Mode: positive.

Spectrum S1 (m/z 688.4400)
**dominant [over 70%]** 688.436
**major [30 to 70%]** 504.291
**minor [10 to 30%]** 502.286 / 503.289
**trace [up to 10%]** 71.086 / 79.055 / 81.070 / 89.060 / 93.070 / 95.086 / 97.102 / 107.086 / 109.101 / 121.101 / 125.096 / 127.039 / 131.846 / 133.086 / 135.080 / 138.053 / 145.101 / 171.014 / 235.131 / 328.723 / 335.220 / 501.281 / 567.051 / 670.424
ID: Small ions: 109.101 C8H13+, 95.086 C7H11+, 93.070 C7H9+, 89.060 C4H9O2+, 81.070 C6H9+. Formula: undetermined. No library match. Retention 13.4 min.

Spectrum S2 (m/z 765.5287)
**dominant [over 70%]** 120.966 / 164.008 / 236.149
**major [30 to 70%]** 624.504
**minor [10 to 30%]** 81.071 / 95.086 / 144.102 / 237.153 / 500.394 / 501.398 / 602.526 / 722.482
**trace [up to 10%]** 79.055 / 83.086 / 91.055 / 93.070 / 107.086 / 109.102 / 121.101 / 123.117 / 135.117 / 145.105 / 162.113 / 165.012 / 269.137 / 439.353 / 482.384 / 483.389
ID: Small ions: 162.113 C7H16NO3+, 144.102 C7H14NO2+, 121.101 C9H13+, 109.102 C8H13+, 107.086 C8H11+, 95.086 C7H11+, 93.070 C7H9+. Formula: undetermined. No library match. Retention 13.7 min.

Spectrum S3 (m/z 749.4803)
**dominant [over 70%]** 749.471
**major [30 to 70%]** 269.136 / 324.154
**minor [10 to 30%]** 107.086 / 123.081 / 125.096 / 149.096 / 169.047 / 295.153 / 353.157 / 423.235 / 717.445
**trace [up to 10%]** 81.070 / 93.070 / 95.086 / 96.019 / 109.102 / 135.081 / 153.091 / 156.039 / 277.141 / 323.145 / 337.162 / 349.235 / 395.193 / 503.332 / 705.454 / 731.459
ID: Small ions: 149.096 C10H13O+, 135.081 C9H11O+, 125.096 C8H13O+, 123.081 C8H11O+, 109.102 C8H13+, 107.086 C8H11+, 95.086 C7H11+, 93.070 C7H9+, 81.070 C6H9+. Formula: undetermined. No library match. Retention 13.5 min.

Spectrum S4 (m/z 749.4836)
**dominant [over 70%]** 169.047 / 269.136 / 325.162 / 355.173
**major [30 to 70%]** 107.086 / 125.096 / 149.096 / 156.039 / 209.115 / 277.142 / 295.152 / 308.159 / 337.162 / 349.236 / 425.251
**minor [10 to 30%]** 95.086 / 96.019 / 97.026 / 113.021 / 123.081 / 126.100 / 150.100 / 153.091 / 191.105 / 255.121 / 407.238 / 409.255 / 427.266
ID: Composition C42H69O11+; not identified further. This scan alone may not settle the call. Retention 13.3 min.

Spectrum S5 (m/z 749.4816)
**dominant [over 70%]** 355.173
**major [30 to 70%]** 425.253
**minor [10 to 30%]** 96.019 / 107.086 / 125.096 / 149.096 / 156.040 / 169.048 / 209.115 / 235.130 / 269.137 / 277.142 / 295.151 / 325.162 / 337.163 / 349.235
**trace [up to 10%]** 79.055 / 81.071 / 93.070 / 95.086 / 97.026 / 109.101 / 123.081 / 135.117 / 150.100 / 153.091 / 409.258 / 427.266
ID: Composition C42H69O11+; not identified further. This scan alone may not settle the call. Retention 13.4 min.

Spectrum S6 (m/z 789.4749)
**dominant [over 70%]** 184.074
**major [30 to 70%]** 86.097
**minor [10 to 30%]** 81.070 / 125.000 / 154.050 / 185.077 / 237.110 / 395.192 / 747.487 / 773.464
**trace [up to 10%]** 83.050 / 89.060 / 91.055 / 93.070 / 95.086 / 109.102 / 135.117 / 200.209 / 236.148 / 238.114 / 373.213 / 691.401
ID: Small ions: 154.050 C7H8NO3+, 135.117 C10H15+, 109.102 C8H13+, 95.086 C7H11+, 93.070 C7H9+, 91.055 C7H7+, 89.060 C4H9O2+, 86.097 C5H12N+, 81.070 C6H9+. Formula: undetermined. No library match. Retention 13.5 min.

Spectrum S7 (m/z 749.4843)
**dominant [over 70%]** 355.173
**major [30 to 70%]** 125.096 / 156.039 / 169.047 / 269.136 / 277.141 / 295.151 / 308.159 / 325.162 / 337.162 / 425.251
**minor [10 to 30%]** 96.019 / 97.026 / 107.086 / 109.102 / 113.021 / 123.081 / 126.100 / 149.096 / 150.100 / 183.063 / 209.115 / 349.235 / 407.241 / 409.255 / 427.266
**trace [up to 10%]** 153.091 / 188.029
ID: Composition C42H69O11+; not identified further. This scan alone may not settle the call. Retention 13.3 min.

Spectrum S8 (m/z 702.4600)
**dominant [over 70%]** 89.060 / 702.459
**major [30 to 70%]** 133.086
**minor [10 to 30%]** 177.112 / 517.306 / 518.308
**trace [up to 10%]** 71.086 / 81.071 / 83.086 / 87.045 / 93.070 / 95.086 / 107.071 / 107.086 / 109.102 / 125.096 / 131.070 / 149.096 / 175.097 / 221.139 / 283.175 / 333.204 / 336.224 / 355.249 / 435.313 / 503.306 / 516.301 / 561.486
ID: Small ions: 133.086 C6H13O3+, 89.060 C4H9O2+. Commonly read as 133.086 (polyethylene glycol unit), 89.060 (polyethylene glycol unit), though other structures fit. Formula: undetermined. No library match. Retention 13.4 min.

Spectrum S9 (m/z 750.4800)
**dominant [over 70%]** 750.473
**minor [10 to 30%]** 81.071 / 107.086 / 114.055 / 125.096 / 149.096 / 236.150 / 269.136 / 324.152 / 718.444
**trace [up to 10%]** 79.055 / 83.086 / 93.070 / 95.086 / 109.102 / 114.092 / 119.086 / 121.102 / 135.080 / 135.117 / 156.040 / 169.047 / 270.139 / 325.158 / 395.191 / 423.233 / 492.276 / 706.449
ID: Small ions: 149.096 C10H13O+, 135.117 C10H15+, 125.096 C8H13O+, 114.092 C6H12NO+, 114.055 C5H8NO2+, 109.102 C8H13+, 107.086 C8H11+, 95.086 C7H11+, 93.070 C7H9+, 83.086 C6H11+, 79.055 C6H7+. Formula: undetermined. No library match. Retention 13.5 min.

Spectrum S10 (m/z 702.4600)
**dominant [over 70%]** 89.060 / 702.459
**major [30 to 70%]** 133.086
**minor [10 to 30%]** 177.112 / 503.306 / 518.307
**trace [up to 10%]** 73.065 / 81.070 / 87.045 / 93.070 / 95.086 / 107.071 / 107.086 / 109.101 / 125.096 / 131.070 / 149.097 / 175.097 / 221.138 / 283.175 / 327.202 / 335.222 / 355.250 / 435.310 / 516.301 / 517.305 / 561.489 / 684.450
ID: Small ions: 133.086 C6H13O3+, 89.060 C4H9O2+, 87.045 C4H7O2+. Commonly read as 133.086 (polyethylene glycol unit), 89.060 (polyethylene glycol unit), though other structures fit. Formula: undetermined. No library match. Retention 13.4 min.

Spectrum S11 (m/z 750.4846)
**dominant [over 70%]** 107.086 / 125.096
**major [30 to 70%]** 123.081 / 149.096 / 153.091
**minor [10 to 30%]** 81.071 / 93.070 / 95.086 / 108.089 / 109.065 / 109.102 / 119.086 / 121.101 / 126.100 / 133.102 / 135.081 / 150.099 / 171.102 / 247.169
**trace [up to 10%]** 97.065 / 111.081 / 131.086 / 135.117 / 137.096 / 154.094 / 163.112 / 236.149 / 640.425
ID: Best ion formula, uncertain: C42H69O11+. The selected precursor is its M+1 isotope peak. Confidence 0.62. Retention 13.3 min.

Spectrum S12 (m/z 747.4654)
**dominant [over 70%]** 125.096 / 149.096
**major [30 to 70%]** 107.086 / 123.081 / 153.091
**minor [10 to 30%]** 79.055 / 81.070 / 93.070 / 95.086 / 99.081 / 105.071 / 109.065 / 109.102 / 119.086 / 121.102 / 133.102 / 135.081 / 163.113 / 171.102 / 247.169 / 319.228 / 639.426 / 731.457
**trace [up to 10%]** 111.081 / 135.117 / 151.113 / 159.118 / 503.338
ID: Small ions: 149.096 C10H13O+, 135.117 C10H15+, 135.081 C9H11O+, 133.102 C10H13+, 125.096 C8H13O+, 123.081 C8H11O+, 121.102 C9H13+, 109.102 C8H13+, 109.065 C7H9O+, 107.086 C8H11+, 95.086 C7H11+, 93.070 C7H9+. Formula: undetermined. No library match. Retention 13.1 min.

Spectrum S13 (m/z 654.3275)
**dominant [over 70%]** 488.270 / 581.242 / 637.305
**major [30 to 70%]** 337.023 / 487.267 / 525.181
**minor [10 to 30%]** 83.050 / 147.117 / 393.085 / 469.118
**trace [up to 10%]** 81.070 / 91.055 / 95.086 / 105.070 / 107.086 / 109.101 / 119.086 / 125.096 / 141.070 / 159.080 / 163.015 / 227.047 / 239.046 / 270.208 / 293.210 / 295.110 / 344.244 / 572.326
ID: Small ions: 159.080 C11H11O+, 147.117 C11H15+, 141.070 C11H9+, 109.101 C8H13+, 83.050 C5H7O+. Formula: undetermined. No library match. Retention 13.7 min.

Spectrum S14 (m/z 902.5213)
**dominant [over 70%]** 515.298 [C28H44NaO7+]
**major [30 to 70%]** 378.188 [C18H29NNaO6+] / 902.526 [C47H77NNaO14+ precursor]
**minor [10 to 30%]** 95.086 [C7H11+] / 196.059 [C7H11NNaO4+]
**trace [up to 10%]** 84.883 / 109.102 [C8H13+] / 121.101 [C9H13+] / 173.903 / 193.887 / 501.279 / 502.154 [C19H29NNaO13+] / 523.435 / 628.122 / 654.210
ID: Likely formula C47H77NO14 ([M+Na]+, ion C47H77NNaO14+). Confidence 0.73. Retention 13.3 min.

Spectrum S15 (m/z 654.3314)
**dominant [over 70%]** 581.243 [C29H43O8P2+] / 637.305 [C33H51O8P2+]
**major [30 to 70%]** 147.117 [C11H15+] / 337.023 [C11H15O8P2+] / 525.180 [C25H35O8P2+]
**minor [10 to 30%]** 83.050 [C5H7O+] / 393.086 [C15H23O8P2+] / 469.117 [C21H27O8P2+]
**trace [up to 10%]** 91.055 [C7H7+] / 98.985 / 105.070 / 119.086 / 129.070 / 133.101 / 141.070 [C11H9+] / 151.015 / 159.080 [C11H11O+] / 161.132 / 163.015 / 169.076 / 175.015 [C6H8O4P+] / 181.026 / 221.036 / 227.046 [C10H12O4P+] / 239.047 [C11H12O4P+] / 260.993 / 295.109 / 413.055
ID: [M+NH4]+ of C33H50O8P2; best candidate, uncertain: CC(C)(C)c1ccc(OP2(=O)OCC3(CO2)COP(=O)(Oc2ccc(C(C)(C)C)cc2C(C)(C)C)OC3)c(C(C)(C)C)c1. Class: Organic phosphoric acids and derivatives. Confidence 0.65. Retention 13.5 min.
Candidates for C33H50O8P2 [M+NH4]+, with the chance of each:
CC(C)(C)c1ccc(OP2(=O)OCC3(CO2)COP(=O)(Oc2ccc(C(C)(C)C)cc2C(C)(C)C)OC3)c(C(C)(C)C)c1 (65%)
other (35%)

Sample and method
Source: Streptomyces clavuligerus
Strain: ATCC 27064
Genotype: wild type
Study: Streptomyces clavuligerus Lab
